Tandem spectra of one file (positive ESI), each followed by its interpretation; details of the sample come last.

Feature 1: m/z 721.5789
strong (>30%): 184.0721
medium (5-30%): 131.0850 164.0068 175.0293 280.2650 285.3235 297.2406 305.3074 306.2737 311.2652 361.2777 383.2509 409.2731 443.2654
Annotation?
Small ions: 131.0850 C10H11+. Formula: undetermined. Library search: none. Eluted at 9.0 min.

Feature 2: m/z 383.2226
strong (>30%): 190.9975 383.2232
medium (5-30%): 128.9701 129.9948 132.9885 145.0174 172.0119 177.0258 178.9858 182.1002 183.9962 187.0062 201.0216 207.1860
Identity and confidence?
Formula: undetermined. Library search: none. Eluted at 9.2 min.

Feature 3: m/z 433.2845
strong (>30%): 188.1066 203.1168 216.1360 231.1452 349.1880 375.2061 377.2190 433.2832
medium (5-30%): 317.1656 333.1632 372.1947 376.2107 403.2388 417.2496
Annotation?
Tentative composition C28H37N2O2+. This scan alone may not settle the call. Some main peaks are unassigned, so the spectrum may be mixed. Eluted at 9.3 min.

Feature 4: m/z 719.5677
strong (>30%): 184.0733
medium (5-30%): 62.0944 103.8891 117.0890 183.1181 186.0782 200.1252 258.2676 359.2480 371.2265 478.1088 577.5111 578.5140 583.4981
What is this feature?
Tentative composition C39H80N2O7P+. Eluted at 9.6 min.
Peak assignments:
  m/z 184.0733 C5H15NO4P+
  m/z 578.5140 C36H68NO4+
  m/z 583.4981 C34H68N2O3P+

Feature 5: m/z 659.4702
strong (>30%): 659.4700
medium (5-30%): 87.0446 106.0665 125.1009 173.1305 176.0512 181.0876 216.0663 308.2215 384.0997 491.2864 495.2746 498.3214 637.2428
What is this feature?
Tentative composition C34H68NaO10+. This ion alone may not settle the call. Eluted at 9.6 min.

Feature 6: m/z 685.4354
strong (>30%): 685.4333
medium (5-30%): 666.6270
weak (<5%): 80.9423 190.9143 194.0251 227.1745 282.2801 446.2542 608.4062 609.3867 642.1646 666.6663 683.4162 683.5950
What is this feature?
Tentative composition C42H63NaO4P+. This ion alone may not settle the call. Eluted at 9.7 min.

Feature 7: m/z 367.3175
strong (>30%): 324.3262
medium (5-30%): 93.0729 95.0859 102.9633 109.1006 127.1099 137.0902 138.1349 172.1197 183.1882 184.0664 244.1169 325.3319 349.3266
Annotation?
Small ions: 109.1006 C8H13+, 95.0859 C7H11+. Formula: undetermined. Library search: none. Eluted at 9.7 min.

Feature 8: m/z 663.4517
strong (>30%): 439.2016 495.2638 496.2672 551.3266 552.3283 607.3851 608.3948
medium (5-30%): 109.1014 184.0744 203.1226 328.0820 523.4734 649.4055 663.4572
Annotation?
[M+H]+ of C42H63O4P; a weak lead is Tris(2,4-di-tert-butylphenyl)phosphate, CC(C)(C)c1ccc(OP(=O)(Oc2ccc(C(C)(C)C)cc2C(C)(C)C)Oc2ccc(C(C)(C)C)cc2C(C)(C)C)c(C(C)(C)C)c1 or something close to it. Eluted at 9.7 min.
Peak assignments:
  m/z 109.1014 C8H13+
  m/z 439.2016 C26H32O4P+
  m/z 495.2638 C30H40O4P+
  m/z 551.3266 C34H48O4P+
  m/z 663.4572 C42H64O4P+ precursor
Structure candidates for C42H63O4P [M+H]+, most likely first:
  Tris(2,4-di-tert-butylphenyl)phosphate, CC(C)(C)c1ccc(OP(=O)(Oc2ccc(C(C)(C)C)cc2C(C)(C)C)Oc2ccc(C(C)(C)C)cc2C(C)(C)C)c(C(C)(C)C)c1 (0.43)
  tris(2,6-ditert-butylphenyl) phosphate, CC(C)(C)c1cccc(C(C)(C)C)c1OP(=O)(Oc1c(C(C)(C)C)cccc1C(C)(C)C)Oc1c(C(C)(C)C)cccc1C(C)(C)C (0.03)
  not listed (0.54)

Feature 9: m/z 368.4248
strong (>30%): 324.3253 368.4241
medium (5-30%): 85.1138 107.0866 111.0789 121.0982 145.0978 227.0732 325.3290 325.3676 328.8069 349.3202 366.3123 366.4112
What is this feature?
Tentative composition C25H54N+. Eluted at 9.8 min.

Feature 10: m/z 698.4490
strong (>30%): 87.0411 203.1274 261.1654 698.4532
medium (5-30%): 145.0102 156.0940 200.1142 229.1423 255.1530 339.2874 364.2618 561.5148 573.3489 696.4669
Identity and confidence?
Formula: undetermined. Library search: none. Eluted at 9.9 min.

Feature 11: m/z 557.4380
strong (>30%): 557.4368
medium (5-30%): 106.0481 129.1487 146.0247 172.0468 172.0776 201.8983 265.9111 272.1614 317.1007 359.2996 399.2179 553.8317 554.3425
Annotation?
Tentative composition C30H62NaO7+. This ion alone may not settle the call. Some main peaks are unassigned, so the spectrum may be mixed. Eluted at 10.1 min.

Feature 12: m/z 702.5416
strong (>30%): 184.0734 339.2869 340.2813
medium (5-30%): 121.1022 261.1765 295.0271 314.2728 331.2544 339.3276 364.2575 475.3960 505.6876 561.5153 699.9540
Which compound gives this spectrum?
Tentative composition C39H77NO7P+. Eluted at 10.3 min.

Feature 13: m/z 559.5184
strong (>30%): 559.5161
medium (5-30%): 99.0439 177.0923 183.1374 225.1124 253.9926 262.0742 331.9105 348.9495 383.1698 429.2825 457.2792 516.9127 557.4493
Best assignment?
Tentative composition C34H68N2NaO2+. This ion alone may not settle the call. Eluted at 10.7 min.

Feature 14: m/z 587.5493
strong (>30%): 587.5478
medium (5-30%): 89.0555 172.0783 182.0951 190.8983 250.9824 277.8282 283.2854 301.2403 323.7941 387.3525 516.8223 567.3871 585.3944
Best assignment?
Tentative composition C36H72N2NaO2+. This ion alone may not settle the call. Some main peaks are unassigned, so the spectrum may be mixed. Eluted at 10.7 min.

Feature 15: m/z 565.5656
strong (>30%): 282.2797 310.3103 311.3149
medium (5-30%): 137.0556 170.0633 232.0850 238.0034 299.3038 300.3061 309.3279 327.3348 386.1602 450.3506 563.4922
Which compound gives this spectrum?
Tentative composition C36H73N2O2+. Some main peaks are unassigned, so the spectrum may be mixed. Eluted at 10.7 min.

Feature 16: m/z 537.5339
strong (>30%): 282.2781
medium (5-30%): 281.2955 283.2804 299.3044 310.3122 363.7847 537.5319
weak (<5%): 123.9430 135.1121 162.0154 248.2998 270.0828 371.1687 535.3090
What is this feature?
[M+H]+ of C34H68N2O2; a weak lead is N-[2-(hexadecanoylamino)ethyl]hexadecanamide, CCCCCCCCCCCCCCCC(=O)NCCNC(=O)CCCCCCCCCCCCCCC or something close to it. Eluted at 10.8 min.
Peak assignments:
  m/z 135.1121 C5H15N2O2+
  m/z 281.2955 C18H37N2+
  m/z 282.2781 C18H36NO+
  m/z 299.3044 C18H39N2O+
  m/z 310.3122 C20H40NO+
  m/z 537.5319 C34H69N2O2+ precursor
Structure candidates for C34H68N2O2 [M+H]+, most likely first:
  N-[2-(hexadecanoylamino)ethyl]hexadecanamide, CCCCCCCCCCCCCCCC(=O)NCCNC(=O)CCCCCCCCCCCCCCC (0.67)
  not listed (0.33)

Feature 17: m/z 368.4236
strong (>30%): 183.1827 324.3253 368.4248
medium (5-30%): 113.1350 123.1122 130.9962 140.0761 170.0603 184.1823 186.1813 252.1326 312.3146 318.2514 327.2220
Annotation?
Tentative composition C25H54N+. This scan alone may not settle the call. Some main peaks are unassigned, so the spectrum may be mixed. Eluted at 10.9 min.

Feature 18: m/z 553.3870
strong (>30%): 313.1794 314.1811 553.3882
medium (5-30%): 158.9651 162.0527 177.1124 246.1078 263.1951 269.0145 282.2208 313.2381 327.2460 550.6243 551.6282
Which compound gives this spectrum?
[M+Na]+ of C33H54O5; a weak lead is vitamin e succinate, Cc1c(C)c2c(c(C)c1OC(=O)CCC(=O)O)CCC(C)(CCCC(C)CCCC(C)CCCC(C)C)O2 or something close to it. Eluted at 11.0 min.

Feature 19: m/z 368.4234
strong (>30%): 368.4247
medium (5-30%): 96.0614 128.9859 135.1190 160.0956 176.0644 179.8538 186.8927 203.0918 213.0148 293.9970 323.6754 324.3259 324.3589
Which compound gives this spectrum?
Tentative composition C25H54N+. This scan alone may not settle the call. Eluted at 11.4 min.

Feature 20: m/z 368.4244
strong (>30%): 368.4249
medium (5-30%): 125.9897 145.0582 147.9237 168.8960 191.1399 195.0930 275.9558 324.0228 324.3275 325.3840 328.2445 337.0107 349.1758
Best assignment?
Tentative composition C25H54N+. Eluted at 11.9 min.

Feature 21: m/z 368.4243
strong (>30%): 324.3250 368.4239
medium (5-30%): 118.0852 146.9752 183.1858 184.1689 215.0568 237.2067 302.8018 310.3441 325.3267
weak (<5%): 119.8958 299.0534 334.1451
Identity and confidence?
Tentative composition C25H54N+. This scan alone may not settle the call. Eluted at 12.4 min.

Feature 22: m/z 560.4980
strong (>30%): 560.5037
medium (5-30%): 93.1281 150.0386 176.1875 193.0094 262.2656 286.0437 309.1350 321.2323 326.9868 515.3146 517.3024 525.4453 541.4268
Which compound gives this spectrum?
Tentative composition C34H67NNaO3+. This ion alone may not settle the call. Eluted at 12.8 min.

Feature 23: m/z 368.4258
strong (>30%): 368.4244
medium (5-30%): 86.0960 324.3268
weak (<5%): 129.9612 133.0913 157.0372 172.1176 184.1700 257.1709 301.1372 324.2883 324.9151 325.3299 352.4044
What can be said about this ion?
Tentative composition C25H54N+. This scan alone may not settle the call. Eluted at 12.9 min.

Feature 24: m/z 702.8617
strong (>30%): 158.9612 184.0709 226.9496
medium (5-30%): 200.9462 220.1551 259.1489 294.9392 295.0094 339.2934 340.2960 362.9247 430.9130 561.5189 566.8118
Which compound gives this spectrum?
Reads as salt cluster ion (C10H6O16F6Na9+). This scan alone may not settle the call. Eluted at 13.2 min.

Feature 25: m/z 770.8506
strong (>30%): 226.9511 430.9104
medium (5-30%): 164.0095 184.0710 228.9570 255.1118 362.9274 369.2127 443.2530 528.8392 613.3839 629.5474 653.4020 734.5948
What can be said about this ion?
Reads as salt cluster ion (C11H7O18F6Na10+). This scan alone may not settle the call. Eluted at 13.2 min.

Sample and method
Source: Mus musculus
Instrument: maXis
Preparation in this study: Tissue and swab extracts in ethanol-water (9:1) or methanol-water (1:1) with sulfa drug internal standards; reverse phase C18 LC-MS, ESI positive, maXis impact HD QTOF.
Sample metadata: sex: female; method: extraction methanol-water (1:1); C18 positive ESI; health: healthy; extract: methanol-water (1:1); genotype: specific pathogen free
Study: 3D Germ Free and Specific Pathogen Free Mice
Tags: mouse
Repository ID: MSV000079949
